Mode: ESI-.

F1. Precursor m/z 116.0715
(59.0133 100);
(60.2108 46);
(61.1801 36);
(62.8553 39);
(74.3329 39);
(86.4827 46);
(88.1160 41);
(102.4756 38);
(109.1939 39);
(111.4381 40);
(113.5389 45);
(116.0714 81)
Ion formula C5H10NO2-; adduct and structure open. A better scan would help confirm this. Some main peaks are unassigned, so the spectrum may be mixed. The spectrum may be mixed. tR 5.9 min. CE 35.

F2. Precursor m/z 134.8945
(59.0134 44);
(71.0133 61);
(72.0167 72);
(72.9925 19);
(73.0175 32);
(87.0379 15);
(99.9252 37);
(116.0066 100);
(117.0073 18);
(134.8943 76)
No confident match or formula. The spectrum may be mixed. tR 5.9 min. CE 35.

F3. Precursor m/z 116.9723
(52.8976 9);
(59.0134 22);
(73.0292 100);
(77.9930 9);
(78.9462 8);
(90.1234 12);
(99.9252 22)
Unassigned. The spectrum may be mixed. tR 5.9 min. CE 35.

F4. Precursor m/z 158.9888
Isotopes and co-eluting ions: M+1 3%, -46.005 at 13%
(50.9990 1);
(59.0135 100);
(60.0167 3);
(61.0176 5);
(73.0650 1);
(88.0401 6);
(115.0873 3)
No confident match or formula. tR 5.9 min. CE 35.

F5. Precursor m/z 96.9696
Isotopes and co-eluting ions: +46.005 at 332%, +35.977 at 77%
(56.1546 14);
(60.9928 100) "CHO3- loss of HCl";
(68.5239 14);
(82.3747 12);
(94.4236 13)
Best ion formula, uncertain: CH2ClO3-. A better scan would help confirm this. Estimated probability 0.88. tR 5.9 min. CE 35.
Candidates, with the chance of each: 0.21 chloromethanetriol, OC(O)(O)Cl as [M-H]-; 0.12 Carbonic acid, O=C(O)O as [M+Cl]-; 0.67 none of these

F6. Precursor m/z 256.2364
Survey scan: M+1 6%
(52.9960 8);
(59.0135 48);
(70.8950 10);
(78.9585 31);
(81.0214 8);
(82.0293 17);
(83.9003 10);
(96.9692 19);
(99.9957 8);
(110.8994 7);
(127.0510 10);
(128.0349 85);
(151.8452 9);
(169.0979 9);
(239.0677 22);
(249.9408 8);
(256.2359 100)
Ion formula C16H31O2-; adduct and structure open. What was isolated is the M+1 isotope of that ion. tR 5.9 min. CE 35.

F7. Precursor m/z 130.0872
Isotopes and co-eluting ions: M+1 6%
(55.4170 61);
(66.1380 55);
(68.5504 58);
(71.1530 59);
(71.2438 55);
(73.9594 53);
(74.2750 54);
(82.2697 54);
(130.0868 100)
Ion formula C6H12NO2-; adduct and structure open. A better scan would help confirm this. Some main peaks are unassigned, so the spectrum may be mixed. tR 5.9 min. CE 35.

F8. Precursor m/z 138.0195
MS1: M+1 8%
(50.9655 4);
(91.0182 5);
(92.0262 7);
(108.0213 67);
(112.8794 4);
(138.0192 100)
Ion C6H4NO3-, likely [M-H]- of C6H5NO3; structure open. tR 5.9 min. CE 35.

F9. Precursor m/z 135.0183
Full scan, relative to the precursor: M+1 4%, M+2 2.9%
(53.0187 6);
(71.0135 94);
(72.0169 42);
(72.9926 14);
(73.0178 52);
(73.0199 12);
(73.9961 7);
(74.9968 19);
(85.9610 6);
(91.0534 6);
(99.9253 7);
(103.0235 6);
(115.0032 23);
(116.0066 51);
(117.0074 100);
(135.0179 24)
Precursor loses H2O to 117.0074, C2H4O2 to 74.9968. tR 6.0 min. CE 35.

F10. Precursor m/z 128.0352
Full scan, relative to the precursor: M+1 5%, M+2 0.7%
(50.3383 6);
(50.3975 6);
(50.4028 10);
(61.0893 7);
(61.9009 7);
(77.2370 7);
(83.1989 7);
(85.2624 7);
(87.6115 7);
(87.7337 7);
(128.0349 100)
Ion formula C5H6NO3-; adduct and structure open. This ion alone may not settle the call. tR 6.0 min. CE 35.

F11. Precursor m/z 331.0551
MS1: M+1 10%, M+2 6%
(102.0557 39) "C4H8NO2-";
(128.0349 36) "C5H6NO3-";
(146.0455 100) "C5H8NO4- loss of C3H8NO6P";
(147.0486 1);
(184.0009 1)
Best ion formula, uncertain: C8H16N2O10P-. This ion alone may not settle the call. Estimated probability 0.71. tR 6.0 min. CE 35.

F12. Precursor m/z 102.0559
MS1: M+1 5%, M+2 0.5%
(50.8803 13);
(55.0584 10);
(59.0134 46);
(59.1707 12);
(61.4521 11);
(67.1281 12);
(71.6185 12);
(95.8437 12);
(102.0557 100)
Ion formula C4H8NO2-; adduct and structure open. A better scan would help confirm this. tR 6.0 min. CE 35.

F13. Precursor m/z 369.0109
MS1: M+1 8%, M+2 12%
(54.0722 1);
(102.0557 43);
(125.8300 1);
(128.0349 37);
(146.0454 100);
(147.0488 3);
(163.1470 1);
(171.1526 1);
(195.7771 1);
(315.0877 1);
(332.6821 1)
Unknown. tR 6.0 min. CE 35.

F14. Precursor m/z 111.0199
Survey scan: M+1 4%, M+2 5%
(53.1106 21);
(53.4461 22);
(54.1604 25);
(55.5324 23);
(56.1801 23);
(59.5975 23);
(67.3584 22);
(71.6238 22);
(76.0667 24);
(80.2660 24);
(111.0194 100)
Best ion formula, uncertain: C4H3N2O2-. Possibly formed in the source. Some main peaks are unassigned, so the spectrum may be mixed. tR 6.0 min. CE 35.

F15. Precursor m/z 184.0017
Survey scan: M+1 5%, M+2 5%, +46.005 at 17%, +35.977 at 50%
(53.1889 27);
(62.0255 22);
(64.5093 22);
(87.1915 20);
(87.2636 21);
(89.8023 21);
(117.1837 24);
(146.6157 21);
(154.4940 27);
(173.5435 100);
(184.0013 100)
Best ion formula, uncertain: C3H7NO6P-. A better scan would help confirm this. Some main peaks are unassigned, so the spectrum may be mixed. tR 6.0 min. CE 35.

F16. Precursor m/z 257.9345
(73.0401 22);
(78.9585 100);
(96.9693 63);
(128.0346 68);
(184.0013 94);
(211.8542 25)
Unassigned. tR 6.0 min. CE 35.

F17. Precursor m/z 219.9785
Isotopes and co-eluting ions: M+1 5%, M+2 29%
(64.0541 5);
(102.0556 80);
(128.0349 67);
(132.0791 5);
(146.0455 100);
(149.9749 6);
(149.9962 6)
Ion formula C3H8ClNO6P-; adduct and structure open. This ion alone may not settle the call. Some main peaks are unassigned, so the spectrum may be mixed. tR 6.0 min. CE 35.

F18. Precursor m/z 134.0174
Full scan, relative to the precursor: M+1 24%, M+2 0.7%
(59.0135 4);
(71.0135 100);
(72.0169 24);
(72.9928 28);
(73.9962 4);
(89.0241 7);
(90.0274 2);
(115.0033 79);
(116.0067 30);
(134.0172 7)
[M-H]- of C4H6O5, probably Malic acid, O=C(O)CC(O)C(=O)O. What was isolated is the M+1 isotope of that ion. Estimated probability 0.77. tR 6.0 min. CE 35.

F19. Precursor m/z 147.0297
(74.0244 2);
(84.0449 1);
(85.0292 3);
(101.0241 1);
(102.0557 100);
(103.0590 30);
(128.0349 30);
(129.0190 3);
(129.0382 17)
Ion formula C5H7O5-; adduct and structure open. Some main peaks are unassigned, so the spectrum may be mixed. The spectrum may be mixed. tR 6.0 min. CE 35.

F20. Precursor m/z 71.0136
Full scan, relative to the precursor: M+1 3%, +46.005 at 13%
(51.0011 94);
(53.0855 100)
Ion formula C3H3O2-; adduct and structure open. Possibly formed in the source. Some main peaks are unassigned, so the spectrum may be mixed. tR 6.0 min. CE 35.

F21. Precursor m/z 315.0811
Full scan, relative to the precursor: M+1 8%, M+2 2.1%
(70.0490 2);
(78.9587 26);
(95.9408 2);
(96.9693 100);
(100.0399 5) "C4H6NO2-";
(102.0557 36) "C4H8NO2-";
(128.0349 39) "C5H6NO3- loss of C5H10NNaO5";
(140.0321 3);
(146.0454 93) "C5H8NO4- loss of C5H8NNaO4";
(168.0274 30) "C5H7NNaO4- loss of C5H9NO4";
(168.9903 13);
(187.2150 2);
(214.0479 3);
(214.9235 2);
(240.8328 2);
(255.2328 22);
(302.7216 2);
(302.8759 2)
Ion formula C10H16N2NaO8-; adduct and structure open. This ion alone may not settle the call. Estimated probability 0.94. tR 6.0 min. CE 35.

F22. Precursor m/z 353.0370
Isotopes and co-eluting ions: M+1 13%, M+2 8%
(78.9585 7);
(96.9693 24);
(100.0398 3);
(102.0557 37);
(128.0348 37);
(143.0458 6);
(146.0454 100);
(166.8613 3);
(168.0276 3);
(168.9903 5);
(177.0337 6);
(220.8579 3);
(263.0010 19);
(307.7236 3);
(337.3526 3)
Not annotated. tR 6.0 min. CE 35.

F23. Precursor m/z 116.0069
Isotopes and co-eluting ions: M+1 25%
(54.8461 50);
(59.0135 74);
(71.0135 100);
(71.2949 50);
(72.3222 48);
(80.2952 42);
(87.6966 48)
Best ion formula, uncertain: C4H3O4-. What was isolated is the M+1 isotope of that ion. tR 6.0 min. CE 35.

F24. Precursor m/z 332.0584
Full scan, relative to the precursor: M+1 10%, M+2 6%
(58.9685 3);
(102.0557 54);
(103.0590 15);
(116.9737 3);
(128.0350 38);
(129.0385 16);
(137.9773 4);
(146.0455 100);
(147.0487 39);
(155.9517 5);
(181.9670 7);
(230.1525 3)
No annotation. tR 6.0 min. CE 35.

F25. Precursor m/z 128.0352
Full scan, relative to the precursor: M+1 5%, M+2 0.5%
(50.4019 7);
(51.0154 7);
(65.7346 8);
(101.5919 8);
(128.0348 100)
Ion formula C5H6NO3-; adduct and structure open. This ion alone may not settle the call. tR 6.0 min. CE 35.

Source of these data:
Organism or sample type: Vibrio cholerae
Acquired on: Thermo Fusion Orbitrap
Run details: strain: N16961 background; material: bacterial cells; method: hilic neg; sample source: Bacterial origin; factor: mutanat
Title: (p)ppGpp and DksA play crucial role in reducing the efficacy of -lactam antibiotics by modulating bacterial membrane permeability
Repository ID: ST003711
